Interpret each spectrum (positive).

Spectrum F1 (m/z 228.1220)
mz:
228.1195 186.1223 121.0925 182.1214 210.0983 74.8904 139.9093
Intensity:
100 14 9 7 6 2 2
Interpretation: Composition C9H19NNaO4+; not identified further. Another ion of the same compound would help confirm this. Retention 509 s.

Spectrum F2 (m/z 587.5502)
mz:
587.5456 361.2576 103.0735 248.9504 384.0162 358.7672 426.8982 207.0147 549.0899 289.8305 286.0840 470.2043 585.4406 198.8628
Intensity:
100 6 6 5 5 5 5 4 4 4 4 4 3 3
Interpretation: Composition C36H72N2NaO2+; not identified further. Another ion of the same compound would help confirm this. Retention 516 s.

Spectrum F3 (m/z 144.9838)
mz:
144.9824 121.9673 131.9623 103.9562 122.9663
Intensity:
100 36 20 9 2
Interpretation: Reads as chromium adduct ion (CrC2H7NO3+). Retention 516 s.

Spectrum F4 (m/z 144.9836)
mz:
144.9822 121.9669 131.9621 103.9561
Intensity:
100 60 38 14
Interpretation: Ion formula probably C5H2N2NaS+. This scan alone may not settle the call. Much of the strong signal is not assigned to this ion. Retention 518 s.

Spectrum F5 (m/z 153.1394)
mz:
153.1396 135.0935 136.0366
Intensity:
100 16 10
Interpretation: Ion formula probably C9H17N2+. This scan alone may not settle the call. Retention 519 s.

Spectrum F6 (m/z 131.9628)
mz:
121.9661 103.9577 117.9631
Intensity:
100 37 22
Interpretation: Reads as inorganic or metal-containing ion. Retention 531 s.

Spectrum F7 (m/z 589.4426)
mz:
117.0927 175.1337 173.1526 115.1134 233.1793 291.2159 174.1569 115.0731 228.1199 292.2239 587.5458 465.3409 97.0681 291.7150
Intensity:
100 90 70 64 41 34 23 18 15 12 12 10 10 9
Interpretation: Fragments with one fitting formula: 117.0927 C6H13O2+, 115.1134 C7H15O+. Retention 533 s.

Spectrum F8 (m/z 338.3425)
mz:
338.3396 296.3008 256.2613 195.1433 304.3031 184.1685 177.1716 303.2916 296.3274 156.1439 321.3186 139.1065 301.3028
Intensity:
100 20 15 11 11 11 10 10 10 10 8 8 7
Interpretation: Ion formula probably C22H44NO+. This scan alone may not settle the call. Retention 534 s.

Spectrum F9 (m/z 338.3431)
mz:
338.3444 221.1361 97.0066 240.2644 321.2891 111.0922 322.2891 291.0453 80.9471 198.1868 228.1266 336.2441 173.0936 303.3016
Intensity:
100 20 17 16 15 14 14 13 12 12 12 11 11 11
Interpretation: Ion formula probably C22H44NO+. This scan alone may not settle the call. Much of the strong signal is not assigned to this ion. Retention 538 s.

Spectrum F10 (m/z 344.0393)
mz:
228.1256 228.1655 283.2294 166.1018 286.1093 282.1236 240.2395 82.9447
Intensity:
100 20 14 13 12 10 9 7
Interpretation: Formula candidates: C14H16Cl2N3OS+, score 0.22. Retention 538 s.

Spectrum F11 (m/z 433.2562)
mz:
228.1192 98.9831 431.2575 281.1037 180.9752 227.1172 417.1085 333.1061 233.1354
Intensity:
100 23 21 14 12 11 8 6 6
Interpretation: Tentatively Dexpanthenol, CC(C)(CO)C(O)C(=O)NCCCO (C9H19NO4, [2M+Na]+). Another ion of the same compound would help confirm this. Retention 540 s.
Peak assignments: 228.1192 = C9H19NNaO4+ | 233.1354 = C11H21O5+

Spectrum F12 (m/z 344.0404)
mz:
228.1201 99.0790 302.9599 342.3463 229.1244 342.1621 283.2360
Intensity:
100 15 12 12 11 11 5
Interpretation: Formula candidates: C18H16BrFN+, score 0.16. Retention 540 s.

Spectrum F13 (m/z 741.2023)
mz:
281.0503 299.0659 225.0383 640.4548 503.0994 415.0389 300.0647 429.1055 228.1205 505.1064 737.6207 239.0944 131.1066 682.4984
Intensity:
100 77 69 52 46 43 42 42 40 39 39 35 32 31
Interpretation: Reads as siloxane background ion. This scan alone may not settle the call. Retention 548 s.

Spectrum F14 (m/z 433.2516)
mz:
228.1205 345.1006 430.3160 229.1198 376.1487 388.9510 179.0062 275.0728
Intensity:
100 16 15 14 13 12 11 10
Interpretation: Likely Dexpanthenol, CC(C)(CO)C(O)C(=O)NCCCO (C9H19NO4, [2M+Na]+). Another ion of the same compound would help confirm this. Retention 549 s.
Peak assignments: 275.0728 = C9H16NaO8+

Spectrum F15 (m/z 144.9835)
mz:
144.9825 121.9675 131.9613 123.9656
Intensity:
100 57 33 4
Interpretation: Ion formula probably C5H2N2NaS+. This scan alone may not settle the call. Retention 551 s.

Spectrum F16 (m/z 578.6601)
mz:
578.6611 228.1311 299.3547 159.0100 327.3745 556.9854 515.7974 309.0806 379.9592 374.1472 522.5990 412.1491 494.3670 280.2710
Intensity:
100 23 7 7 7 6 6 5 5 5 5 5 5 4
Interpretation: Ion formula probably C40H84N+. This scan alone may not settle the call. Retention 552 s.

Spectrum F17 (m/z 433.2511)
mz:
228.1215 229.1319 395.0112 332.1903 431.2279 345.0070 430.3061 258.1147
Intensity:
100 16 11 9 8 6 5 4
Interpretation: Tentatively Dexpanthenol, CC(C)(CO)C(O)C(=O)NCCCO (C9H19NO4, [2M+Na]+). Another ion of the same compound would help confirm this. Retention 553 s.

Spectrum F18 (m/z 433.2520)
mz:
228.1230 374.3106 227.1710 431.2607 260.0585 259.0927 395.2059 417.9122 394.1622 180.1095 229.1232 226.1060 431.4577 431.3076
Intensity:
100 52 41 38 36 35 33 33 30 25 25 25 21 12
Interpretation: [2M+Na]+ of C9H19NO4; a weak lead is Dexpanthenol, CC(C)(CO)C(O)C(=O)NCCCO or something close to it. Another ion of the same compound would help confirm this. Retention 554 s.
Peak assignments: 227.1710 = C10H24N2NaO2+ | 229.1232 = C15H17O2+ | 259.0927 = C8H16N2NaO6+

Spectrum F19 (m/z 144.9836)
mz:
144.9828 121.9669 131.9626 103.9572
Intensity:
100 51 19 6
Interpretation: Reads as iron adduct ion (FeC3H7NO2+). This scan alone may not settle the call. Retention 555 s.

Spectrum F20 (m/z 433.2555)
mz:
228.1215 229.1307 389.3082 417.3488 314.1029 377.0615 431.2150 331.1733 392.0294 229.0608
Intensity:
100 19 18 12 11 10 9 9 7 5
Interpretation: Tentatively Dexpanthenol, CC(C)(CO)C(O)C(=O)NCCCO (C9H19NO4, [2M+Na]+). Another ion of the same compound would help confirm this. Retention 556 s.

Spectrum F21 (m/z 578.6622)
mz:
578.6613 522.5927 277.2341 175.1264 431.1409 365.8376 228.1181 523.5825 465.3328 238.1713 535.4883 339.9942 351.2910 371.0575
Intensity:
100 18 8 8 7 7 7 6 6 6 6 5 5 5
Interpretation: Ion formula probably C40H84N+. This scan alone may not settle the call. Retention 560 s.

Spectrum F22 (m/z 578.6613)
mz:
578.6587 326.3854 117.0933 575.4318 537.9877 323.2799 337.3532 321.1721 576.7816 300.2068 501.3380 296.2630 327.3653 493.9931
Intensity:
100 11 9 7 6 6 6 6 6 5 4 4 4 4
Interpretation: Ion formula probably C40H84N+. This scan alone may not settle the call. Retention 561 s.

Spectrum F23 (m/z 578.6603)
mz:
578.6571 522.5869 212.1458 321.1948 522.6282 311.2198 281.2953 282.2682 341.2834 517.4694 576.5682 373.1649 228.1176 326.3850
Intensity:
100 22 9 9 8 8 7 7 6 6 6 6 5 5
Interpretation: Ion formula probably C40H84N+. This scan alone may not settle the call. Retention 564 s.

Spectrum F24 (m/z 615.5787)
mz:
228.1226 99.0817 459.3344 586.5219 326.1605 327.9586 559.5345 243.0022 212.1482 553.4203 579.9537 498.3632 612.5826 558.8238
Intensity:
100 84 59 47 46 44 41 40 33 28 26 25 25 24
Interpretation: Composition C38H76N2NaO2+; not identified further. Another ion of the same compound would help confirm this. Retention 566 s.

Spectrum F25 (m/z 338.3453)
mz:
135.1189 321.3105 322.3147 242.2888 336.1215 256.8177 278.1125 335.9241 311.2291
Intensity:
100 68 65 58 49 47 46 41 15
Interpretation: Ion formula probably C22H44NO+. This scan alone may not settle the call. Retention 571 s.

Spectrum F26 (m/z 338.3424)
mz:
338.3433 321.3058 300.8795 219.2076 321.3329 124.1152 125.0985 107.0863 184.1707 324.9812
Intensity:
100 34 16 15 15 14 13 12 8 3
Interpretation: Ion formula probably C22H44NO+. This scan alone may not settle the call. Retention 572 s.

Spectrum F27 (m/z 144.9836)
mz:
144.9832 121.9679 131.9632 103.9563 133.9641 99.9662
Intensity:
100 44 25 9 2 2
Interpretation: Ion formula probably C5H2N2NaS+. Retention 585 s.

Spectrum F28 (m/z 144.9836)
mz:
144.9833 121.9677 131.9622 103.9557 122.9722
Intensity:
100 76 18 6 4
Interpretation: Ion formula probably C5H2N2NaS+. This scan alone may not settle the call. Retention 586 s.

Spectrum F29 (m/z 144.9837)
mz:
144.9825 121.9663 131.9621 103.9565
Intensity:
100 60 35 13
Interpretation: Reads as chromium adduct ion (CrC2H7NO3+). Retention 596 s.

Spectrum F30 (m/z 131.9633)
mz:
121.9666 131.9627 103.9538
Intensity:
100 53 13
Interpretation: Reads as inorganic or metal-containing ion. Retention 597 s.

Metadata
Species: Homo sapiens
MS platform: maXis
Preparation in this study: Skin swab extracts analysed by LC-MS/MS on a maXis qTOF instrument.
Sample metadata: material: skin swab extract
Study: skin swabs
Tags: skin swabs, lesions
